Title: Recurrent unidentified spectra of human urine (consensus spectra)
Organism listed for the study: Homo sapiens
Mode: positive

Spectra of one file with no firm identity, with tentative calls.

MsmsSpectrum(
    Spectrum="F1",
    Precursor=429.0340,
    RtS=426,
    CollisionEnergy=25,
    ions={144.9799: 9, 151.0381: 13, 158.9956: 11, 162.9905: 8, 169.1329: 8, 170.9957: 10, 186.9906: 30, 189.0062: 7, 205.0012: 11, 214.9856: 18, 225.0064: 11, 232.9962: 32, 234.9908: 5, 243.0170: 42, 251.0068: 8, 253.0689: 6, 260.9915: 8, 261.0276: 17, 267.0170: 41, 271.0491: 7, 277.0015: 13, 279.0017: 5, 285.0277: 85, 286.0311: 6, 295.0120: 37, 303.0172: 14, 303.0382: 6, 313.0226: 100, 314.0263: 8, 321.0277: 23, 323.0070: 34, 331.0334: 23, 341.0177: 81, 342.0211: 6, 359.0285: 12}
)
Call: Reads as metal adduct ion.

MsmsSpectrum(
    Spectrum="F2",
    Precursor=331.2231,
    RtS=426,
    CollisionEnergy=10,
    ions={100.0760: (1, "C5H10NO+"), 156.0421: (1, "C7H8O4+•"), 164.0379: 1, 168.0657: (1, "C8H10NO3+"), 272.1495: (1, "C13H22NO5+"), 331.2230: (100, "C16H31N2O5+ (precursor)")}
)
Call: The ion is C16H31N2O5+. A better scan would help confirm this.
Chance of each structure for C16H30N2O5 [M+H]+: CCCC(=O)NCCCCC(=O)OC(CC(=O)[O-])C[N+](C)(C)C (in silico) (0.11) | not listed (0.89)

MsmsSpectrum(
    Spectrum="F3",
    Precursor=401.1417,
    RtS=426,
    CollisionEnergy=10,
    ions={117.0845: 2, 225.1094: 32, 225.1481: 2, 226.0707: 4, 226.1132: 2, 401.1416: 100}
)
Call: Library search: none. No formula scored well. Mass differences fit C6H8O6 to 225.1094.

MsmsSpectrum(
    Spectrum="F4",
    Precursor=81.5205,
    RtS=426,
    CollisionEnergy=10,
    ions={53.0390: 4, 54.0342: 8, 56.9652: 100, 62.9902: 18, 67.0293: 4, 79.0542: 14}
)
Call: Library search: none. No formula scored well.

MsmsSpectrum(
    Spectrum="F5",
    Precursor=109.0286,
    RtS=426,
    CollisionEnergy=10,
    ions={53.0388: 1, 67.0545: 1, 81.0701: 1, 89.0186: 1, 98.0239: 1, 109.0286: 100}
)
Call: Ion C6H5O2+, likely [M+H]+ of C6H4O2; structure open.

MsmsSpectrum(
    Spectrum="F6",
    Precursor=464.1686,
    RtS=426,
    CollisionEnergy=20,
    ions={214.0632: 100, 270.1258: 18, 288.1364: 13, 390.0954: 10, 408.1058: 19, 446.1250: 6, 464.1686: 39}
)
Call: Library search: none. Candidate ion formulas, none certain: C19H31NO10P+ (score 0.61, explains 92%); C24H27NNaO7+ (score 0.23, explains 92%). Under C19H31NO10P+: assigned ions: 408.1058 C15H23NO10P+, 390.0954 C15H21NO9P+, 288.1364 C13H23NO4P+, 270.1258 C13H21NO3P+, 214.0632 C9H13NO3P+. Mass differences fit C4H8 to 408.1058, C6H8O6 to 288.1364.

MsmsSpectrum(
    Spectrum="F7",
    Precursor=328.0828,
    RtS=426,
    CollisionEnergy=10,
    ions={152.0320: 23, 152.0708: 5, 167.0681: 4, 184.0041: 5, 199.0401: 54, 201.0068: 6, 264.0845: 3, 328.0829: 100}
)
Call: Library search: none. Candidate ion formulas, none certain: C12H19NNaO6S+ (score 0.12, explains 85%). Mass differences fit C5H7NO3 to 199.0401.

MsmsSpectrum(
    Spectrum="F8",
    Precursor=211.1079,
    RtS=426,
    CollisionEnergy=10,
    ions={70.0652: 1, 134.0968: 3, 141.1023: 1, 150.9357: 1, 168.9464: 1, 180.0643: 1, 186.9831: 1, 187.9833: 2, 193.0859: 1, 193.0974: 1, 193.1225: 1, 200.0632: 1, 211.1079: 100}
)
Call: Tentative composition C10H15N2O3+.

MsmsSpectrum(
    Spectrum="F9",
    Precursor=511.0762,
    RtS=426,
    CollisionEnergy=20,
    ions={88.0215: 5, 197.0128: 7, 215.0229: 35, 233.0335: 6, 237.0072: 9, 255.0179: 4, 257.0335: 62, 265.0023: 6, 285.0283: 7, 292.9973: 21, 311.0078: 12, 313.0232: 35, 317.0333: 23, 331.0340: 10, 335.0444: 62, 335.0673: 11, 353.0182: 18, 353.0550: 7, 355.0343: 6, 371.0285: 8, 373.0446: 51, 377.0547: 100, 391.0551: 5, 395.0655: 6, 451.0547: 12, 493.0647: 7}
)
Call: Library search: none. Candidate ion formulas, none certain: C18H23O15S+ (score 0.12, explains 93%). Mass differences fit C2H4O2 to 451.0547, C6H8O6 to 335.0444.

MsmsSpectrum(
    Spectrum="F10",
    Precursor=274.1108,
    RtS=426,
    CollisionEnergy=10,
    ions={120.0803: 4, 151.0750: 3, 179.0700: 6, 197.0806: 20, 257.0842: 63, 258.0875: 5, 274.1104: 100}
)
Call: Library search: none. Candidate ion formulas, none certain: C12H20NO4S+ (score 0.43, explains 42%). Mass differences fit NH3 to 257.0842.

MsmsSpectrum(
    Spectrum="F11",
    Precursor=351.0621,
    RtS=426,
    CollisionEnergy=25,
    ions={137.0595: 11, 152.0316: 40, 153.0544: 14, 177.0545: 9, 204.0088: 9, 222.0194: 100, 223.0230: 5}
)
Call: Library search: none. Candidate ion formulas, none certain: C10H17N4O6P2+ (score 0.29, explains 88%); C18H11N2O6+ (score 0.13, explains 78%). Mass differences fit C5H7NO3 to 222.0194. By mass alone: 153.0544 C8H9O3+.

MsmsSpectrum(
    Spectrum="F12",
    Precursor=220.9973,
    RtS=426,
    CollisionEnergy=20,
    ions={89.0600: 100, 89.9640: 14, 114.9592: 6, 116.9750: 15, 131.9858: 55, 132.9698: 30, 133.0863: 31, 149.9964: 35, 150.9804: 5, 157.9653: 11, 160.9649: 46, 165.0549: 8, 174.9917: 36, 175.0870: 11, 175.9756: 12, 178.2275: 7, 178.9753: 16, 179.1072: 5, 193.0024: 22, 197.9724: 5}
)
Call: Probably not a sample metabolite as such: iron adduct ion, FeC3H9N4O4+.

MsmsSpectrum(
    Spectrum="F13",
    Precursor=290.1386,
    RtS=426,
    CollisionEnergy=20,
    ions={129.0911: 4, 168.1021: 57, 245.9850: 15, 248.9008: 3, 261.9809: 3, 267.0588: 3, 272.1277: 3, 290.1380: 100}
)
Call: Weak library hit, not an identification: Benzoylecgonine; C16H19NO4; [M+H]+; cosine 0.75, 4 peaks. Candidate ion formulas, none certain: C16H20NO4+ (score 0.71, explains 36%). The first would be C16H19NO4 as [M+H]+. Under C16H20NO4+: fragment formulas: 272.1277 C16H18NO3+, 168.1021 C9H14NO2+, 129.0911 C7H13O2+.

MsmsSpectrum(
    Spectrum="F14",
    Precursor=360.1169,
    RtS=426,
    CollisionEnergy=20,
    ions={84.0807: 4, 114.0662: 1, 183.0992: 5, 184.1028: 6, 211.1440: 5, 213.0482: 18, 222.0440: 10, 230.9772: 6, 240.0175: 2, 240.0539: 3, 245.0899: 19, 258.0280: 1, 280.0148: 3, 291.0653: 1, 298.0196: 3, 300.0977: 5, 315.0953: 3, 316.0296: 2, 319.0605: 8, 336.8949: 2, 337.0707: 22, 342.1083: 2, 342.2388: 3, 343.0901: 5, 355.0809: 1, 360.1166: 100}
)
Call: Tentative composition C15H19N3NaO6+.

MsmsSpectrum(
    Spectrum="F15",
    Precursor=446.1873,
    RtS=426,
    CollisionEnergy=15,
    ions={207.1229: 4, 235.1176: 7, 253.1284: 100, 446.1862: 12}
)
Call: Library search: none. Candidate ion formulas, none certain: C16H32NO13+ (score 0.90, explains 100%). The first would be C16H28O13 as [M+NH4]+. Under C16H32NO13+: peaks explained: 253.1284 C10H21O7+, 235.1176 C10H19O6+, 207.1229 C9H19O5+.

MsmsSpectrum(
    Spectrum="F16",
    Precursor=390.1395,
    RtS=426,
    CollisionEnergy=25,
    ions={151.0387: (6, "C8H7O3+"), 182.9963: 7, 196.0966: (4, "C10H14NO3+"), 201.0068: 5, 214.1072: (100, "C10H16NO4+"), 215.1105: 7, 256.0490: 4, 282.0283: 10, 300.0389: 7, 315.0175: 8, 390.1384: (5, "C16H24NO10+ (precursor)")}
)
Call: Tentative composition C16H24NO10+. Another ion of the same compound would help confirm this.
